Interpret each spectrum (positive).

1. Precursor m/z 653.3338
[117.0095, 54] | [147.0197, 11] C5H8O3P+ | [165.0302, 6] C5H10O4P+ | [189.0301, 23] C7H10O4P+ | [211.0507, 12] C10H12O3P+ | [241.0610, 20] C11H14O4P+ | [245.0924, 44] C11H18O4P+ | [259.0120, 9] C6H13O7P2+ | [267.1133, 5] C14H20O3P+ | [297.1235, 10] C15H22O4P+ | [323.1753, 23] C18H28O3P+ | [335.0425, 8] C12H17O7P2+ | [353.1860, 69] C19H30O4P+ | [361.0948, 16] C15H23O6P2+ | [369.1813, 11] C19H30O5P+ | [383.1964, 36] C20H32O5P+ | [391.1051, 58] C16H25O7P2+ | [401.2073, 18] | [417.1569, 25] C19H31O6P2+ | [447.1675, 100] C20H33O7P2+ | [597.2723, 12] C30H47O8P2+ | [653.3328, 60] precursor
Annotation: Tentative composition C34H55O8P2+. Elutes at 40.4 min.

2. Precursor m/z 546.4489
[361.3185, 3] | [441.2753, 3] | [447.3453, 100] C28H47O4+ | [483.4199, 3] | [501.4221, 2] | [528.5626, 11] | [529.5856, 12]
Annotation: Tentative composition C34H60NO4+. Elutes at 40.6 min.

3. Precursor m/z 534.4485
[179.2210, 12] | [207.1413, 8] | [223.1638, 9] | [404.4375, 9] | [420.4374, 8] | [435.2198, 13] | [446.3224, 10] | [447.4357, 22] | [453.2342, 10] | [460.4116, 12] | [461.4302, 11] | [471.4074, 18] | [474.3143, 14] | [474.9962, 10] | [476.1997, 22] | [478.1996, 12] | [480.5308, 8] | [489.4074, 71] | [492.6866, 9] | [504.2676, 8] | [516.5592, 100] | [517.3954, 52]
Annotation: Tentative composition C33H60NO4+. Much of the strong signal is not assigned to this ion. Elutes at 40.8 min.

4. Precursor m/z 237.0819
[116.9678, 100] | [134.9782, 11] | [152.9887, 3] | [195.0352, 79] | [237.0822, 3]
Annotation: Reads as calcium adduct ion (CaC8H21O3S+). Elutes at 40.8 min.

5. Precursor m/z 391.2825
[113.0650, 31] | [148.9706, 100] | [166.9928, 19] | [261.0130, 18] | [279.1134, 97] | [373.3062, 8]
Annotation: Tentative composition C24H39O4+. This scan alone may not settle the call. Much of the strong signal is not assigned to this ion. Elutes at 40.9 min.

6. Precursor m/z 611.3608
[355.0683, 2] | [356.0689, 3] | [443.1750, 15] C28H28O3P+ | [499.2374, 100] C32H36O3P+ | [555.2998, 18] C36H44O3P+
Annotation: Tentative composition C40H52O3P+. Class: Benzene and substituted derivatives. Elutes at 41.3 min.
Candidates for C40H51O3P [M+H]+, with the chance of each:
  10% CC(C)(C)c1ccc(OP(Oc2ccc(-c3ccccc3)cc2)Oc2ccc(C(C)(C)C)cc2C(C)(C)C)c(C(C)(C)C)c1 (in silico)
  90% other

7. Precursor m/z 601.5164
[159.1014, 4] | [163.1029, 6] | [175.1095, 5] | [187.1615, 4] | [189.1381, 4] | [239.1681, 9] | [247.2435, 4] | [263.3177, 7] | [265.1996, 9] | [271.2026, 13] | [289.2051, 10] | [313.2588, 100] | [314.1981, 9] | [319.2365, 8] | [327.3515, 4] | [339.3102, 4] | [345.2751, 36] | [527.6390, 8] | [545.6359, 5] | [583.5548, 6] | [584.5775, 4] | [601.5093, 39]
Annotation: Tentative composition C39H69O4+. This scan alone may not settle the call. Much of the strong signal is not assigned to this ion. Elutes at 41.4 min.

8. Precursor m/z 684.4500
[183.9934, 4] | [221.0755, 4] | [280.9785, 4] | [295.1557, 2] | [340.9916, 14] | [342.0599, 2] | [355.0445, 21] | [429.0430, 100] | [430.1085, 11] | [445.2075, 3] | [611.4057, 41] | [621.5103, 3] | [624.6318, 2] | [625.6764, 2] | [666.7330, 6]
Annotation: Reads as siloxane background ion. This scan alone may not settle the call. Elutes at 41.6 min.

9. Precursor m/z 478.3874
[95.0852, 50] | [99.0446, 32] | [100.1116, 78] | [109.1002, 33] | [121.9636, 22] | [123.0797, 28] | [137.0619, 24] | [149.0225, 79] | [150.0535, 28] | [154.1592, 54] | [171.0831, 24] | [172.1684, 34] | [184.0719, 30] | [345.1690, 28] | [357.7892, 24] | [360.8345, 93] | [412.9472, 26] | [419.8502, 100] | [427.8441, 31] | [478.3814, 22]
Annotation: By mass alone: 123.0797 C8H11O+, 109.1002 C8H13+, 100.1116 C6H14N+, 95.0852 C7H11+. Elutes at 41.6 min.

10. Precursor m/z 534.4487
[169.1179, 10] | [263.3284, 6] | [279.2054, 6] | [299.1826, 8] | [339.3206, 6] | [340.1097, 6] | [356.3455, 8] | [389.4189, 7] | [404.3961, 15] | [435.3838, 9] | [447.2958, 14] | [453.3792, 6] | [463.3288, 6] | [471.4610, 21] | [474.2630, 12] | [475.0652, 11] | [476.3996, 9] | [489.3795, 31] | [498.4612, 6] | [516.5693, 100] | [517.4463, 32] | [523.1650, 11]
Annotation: Tentative composition C33H60NO4+. Much of the strong signal is not assigned to this ion. Elutes at 41.8 min.

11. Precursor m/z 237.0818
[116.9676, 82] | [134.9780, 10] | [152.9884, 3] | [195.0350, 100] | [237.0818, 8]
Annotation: Reads as calcium adduct ion (CaC8H21O3S+). Elutes at 41.8 min.

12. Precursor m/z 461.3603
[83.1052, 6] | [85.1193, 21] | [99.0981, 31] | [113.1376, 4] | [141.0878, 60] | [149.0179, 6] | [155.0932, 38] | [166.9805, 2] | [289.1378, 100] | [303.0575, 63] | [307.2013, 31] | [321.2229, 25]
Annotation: Tentative composition C29H49O4+. Another ion of the same compound would help confirm this. Much of the strong signal is not assigned to this ion. Elutes at 41.9 min.

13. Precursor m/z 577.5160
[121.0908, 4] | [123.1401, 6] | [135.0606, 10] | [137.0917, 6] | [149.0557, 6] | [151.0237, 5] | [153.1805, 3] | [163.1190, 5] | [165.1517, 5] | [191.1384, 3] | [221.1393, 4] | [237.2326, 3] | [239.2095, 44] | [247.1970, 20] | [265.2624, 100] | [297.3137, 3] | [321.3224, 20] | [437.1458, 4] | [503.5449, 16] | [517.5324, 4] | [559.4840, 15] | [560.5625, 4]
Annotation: The ion is C37H69O4+. This scan alone may not settle the call. Much of the strong signal is not assigned to this ion. Elutes at 42.0 min.

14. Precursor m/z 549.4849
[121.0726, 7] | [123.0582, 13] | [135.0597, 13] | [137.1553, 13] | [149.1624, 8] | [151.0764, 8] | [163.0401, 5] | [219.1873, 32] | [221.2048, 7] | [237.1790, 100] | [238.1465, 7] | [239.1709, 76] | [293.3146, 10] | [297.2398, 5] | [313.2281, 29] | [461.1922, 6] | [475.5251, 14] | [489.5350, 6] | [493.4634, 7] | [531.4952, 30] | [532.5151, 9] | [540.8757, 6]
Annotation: The ion is C35H65O4+. This scan alone may not settle the call. Much of the strong signal is not assigned to this ion. Elutes at 42.0 min.

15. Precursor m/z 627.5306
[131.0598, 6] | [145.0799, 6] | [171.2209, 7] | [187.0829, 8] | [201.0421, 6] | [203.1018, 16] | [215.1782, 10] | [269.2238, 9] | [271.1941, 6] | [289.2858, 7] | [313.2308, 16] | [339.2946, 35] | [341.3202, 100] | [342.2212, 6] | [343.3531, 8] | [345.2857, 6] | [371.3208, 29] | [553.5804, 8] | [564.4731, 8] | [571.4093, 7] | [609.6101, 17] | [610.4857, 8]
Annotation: Tentative composition C41H71O4+. Elutes at 42.1 min.

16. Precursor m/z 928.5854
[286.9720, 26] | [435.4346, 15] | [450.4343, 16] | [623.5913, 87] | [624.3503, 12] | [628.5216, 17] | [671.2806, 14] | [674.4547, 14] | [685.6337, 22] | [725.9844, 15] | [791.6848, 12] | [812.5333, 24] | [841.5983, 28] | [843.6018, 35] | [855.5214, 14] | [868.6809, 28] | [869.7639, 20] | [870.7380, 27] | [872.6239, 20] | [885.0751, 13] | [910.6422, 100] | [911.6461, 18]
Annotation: Tentative composition C49H87NO13P+. This scan alone may not settle the call. Elutes at 42.1 min.

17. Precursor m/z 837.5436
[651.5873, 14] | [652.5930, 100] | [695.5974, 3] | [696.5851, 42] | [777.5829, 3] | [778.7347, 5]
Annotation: A weak lead: PS 40:6, C46H78NO10P, [M+H]+. The selected precursor is its M+1 isotope peak. Elutes at 42.2 min.

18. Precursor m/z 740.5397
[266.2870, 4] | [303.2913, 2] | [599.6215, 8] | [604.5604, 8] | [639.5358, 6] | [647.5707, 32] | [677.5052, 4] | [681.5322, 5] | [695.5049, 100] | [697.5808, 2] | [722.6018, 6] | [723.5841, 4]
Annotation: Tentative composition C38H79NO10P+. Another ion of the same compound would help confirm this. Elutes at 42.4 min.

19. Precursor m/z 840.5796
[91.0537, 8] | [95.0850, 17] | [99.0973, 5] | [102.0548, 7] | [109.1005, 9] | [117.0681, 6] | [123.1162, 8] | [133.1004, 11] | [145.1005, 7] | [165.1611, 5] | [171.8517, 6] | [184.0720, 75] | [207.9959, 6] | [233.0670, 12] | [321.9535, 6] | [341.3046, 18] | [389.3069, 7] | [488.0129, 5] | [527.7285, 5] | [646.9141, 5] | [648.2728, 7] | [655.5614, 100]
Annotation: By mass alone: 145.1005 C11H13+, 133.1004 C10H13+, 123.1162 C9H15+, 109.1005 C8H13+, 102.0548 C4H8NO2+, 95.0850 C7H11+, 91.0537 C7H7+. Elutes at 42.4 min.

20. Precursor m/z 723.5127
[104.8713, 4] | [124.0370, 4] | [132.1450, 4] | [146.9811, 18] | [167.1641, 4] | [184.0724, 18] C9H12O4+• | [185.0774, 7] | [262.8519, 4] | [277.8649, 4] | [438.2228, 4] | [463.6654, 4] | [475.5825, 4] | [533.8065, 4] | [540.4712, 100] | [551.5146, 4] | [551.5843, 4] | [646.6260, 4] | [664.4672, 32]
Annotation: Tentative composition C38H76O10P+. Another ion of the same compound would help confirm this. Elutes at 42.5 min.

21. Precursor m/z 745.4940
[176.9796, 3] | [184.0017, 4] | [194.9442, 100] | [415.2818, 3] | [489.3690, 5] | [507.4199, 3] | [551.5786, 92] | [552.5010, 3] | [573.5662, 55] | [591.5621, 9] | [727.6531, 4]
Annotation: Tentative composition C38H75NaO10P+. This scan alone may not settle the call. Elutes at 42.6 min.

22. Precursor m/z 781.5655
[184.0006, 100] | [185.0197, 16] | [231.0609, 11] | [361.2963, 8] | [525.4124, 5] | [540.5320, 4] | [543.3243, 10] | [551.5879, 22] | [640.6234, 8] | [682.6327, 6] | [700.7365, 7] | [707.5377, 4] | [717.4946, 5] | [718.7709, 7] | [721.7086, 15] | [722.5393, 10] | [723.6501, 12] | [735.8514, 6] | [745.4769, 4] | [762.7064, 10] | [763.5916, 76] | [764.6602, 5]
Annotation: Probably PS 34:0, C40H78NO10P, as [M+NH4]+. Elutes at 42.6 min.

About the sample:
Organism or sample type: Mus musculus
Instrument: LTQ Orbitrap Velos
Time: 4 days
Method: lipidomics LC-MS/MS positive mode, LTQ Orbitrap Velos
Material: lung
Project: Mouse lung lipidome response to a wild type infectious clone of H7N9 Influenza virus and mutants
